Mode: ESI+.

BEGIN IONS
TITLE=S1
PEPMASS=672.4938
211.202 1
229.217 1
285.243 45 C17H33O3+
290.285 2 C20H36N+
311.257 2
362.249 1
388.261 29 C20H39NO4P+
408.252 4 C19H39NO6P+
509.452 2
531.476 21 C35H63O3+
637.533 4
654.481 2
672.497 100 C37H71NO7P+ (precursor)
END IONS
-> A weak lead: PE O-32:3, C37H70NO7P, [M+H]+. tR 369 s.

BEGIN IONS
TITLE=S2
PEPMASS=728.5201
146.981 3 C2H5NaO4P+
339.290 1 C21H39O3+
413.204 1
523.470 6
545.452 11
585.518 1
669.443 18
722.552 2
726.188 1
728.517 100 C38H76NNaO8P+ (precursor)
END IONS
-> Composition C38H76NNaO8P+; not identified further. Likely class: Glycerophospholipids. tR 370 s.

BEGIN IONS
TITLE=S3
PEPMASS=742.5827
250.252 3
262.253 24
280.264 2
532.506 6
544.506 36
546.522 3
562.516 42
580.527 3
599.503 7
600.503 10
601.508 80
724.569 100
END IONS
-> Composition C42H80NO9+; not identified further. tR 370 s.

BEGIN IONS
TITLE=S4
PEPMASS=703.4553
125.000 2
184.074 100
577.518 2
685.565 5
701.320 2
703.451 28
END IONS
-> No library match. Tentative formulas, best first: C36H69N2O7P2+ 0.08. tR 372 s.

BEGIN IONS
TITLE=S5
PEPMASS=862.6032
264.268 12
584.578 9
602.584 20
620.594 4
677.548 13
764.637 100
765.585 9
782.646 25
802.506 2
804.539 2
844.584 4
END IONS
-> Composition C46H88NO11S+; not identified further. tR 373 s.

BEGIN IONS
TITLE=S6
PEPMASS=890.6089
613.553 100 C41H73O3+
705.579 38 C40H82O7P+
792.667 3
830.515 2
832.582 13 C45H85O11P+•
873.579 34
END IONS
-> Likely the lipid PI O-38:4 (C47H85O12P, [M+NH4]+). tR 374 s.

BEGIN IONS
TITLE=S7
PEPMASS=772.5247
184.072 1
290.284 1
336.287 1
339.289 7 C21H39O3+
385.274 45
388.260 21 C20H39NO4P+
508.278 3
579.532 1
587.539 1
629.537 1
631.508 15
754.516 2 C45H73NO6P+ loss of H2O
772.525 100 C45H75NO7P+ (precursor)
END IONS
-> Likely the lipid PE O-40:9 (C45H74NO7P, [M+H]+). tR 380 s.

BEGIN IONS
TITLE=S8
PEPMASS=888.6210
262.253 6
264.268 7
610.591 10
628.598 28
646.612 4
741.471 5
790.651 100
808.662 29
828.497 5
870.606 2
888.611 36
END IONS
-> Composition C48H90NO11S+; not identified further. tR 381 s.

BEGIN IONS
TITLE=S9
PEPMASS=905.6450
262.253 3
264.266 3
610.583 6
628.600 25
646.609 4
790.652 100
806.564 23 C46H80NO8S+ loss of C2H13NO3
808.661 37
870.624 2
888.618 55
END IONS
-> A weak lead: SHexCer 42:3;O2, C48H89NO11S, [M+NH4]+. tR 381 s.

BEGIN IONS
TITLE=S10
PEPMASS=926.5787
184.073 11 C7H15KNO2+
732.553 100
926.578 24 C48H89KNO11S+ (precursor)
END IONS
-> A weak lead: SHexCer 42:3;O2, C48H89NO11S, [M+K]+. Another ion of the same compound would help confirm this. tR 381 s.

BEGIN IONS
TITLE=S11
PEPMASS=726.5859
250.252 4
262.253 38 C18H32N+
264.269 2
280.264 4 C18H34NO+
516.512 3
528.513 16 C36H66NO+
530.528 3
546.523 53 C36H68NO2+
564.533 7 C36H70NO3+
708.575 100 C42H78NO7+ loss of H2O
726.586 33 C42H80NO8+ (precursor)
END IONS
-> A weak lead: HexCer 36:2;O2, C42H79NO8, [M+H]+. tR 382 s.

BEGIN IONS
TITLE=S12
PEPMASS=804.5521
184.074 4
576.507 1
599.501 1 C37H68NaO4+
605.549 28
619.561 2
621.482 13
649.521 1
689.640 1
717.516 1
745.473 13
746.567 1
758.571 1
759.567 1
782.565 5
783.572 4
804.554 100 C44H80NNaO8P+ (precursor)
END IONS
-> Composition C44H80NNaO8P+; not identified further. Likely class: Glycerophospholipids. A better scan would help confirm this. tR 389 s.

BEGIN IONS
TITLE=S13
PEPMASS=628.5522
281.249 3
313.274 21 C19H37O3+
355.285 15 C21H39O4+
593.512 100 C37H69O5+ loss of H2O + NH3
611.523 9 C37H71O6+ loss of NH3
628.550 28 C37H74NO6+ (precursor)
END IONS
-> Best ion formula, uncertain: C37H74NO6+. tR 392 s.

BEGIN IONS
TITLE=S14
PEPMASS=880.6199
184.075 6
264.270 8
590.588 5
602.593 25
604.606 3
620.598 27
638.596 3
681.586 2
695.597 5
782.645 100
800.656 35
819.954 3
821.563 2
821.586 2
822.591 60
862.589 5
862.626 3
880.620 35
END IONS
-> Composition C46H90NO12S+; not identified further. tR 399 s.

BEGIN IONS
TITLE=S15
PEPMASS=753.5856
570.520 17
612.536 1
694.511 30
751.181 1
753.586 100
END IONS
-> Composition C41H83N2NaO6P+; not identified further. tR 403 s.

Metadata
Organism: Mus musculus
Treatment: high-fat diet (54% kcal lard)
Strain: BL6 (C57BL/6J)
Method: QTOF positive mode
Material: sciatic nerve
Genotype: db/+ heterozygote
Time: 36 weeks of age
Title: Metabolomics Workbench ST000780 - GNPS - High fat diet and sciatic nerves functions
Tags: Metabolomics Workbench, ST000780, MS analysis
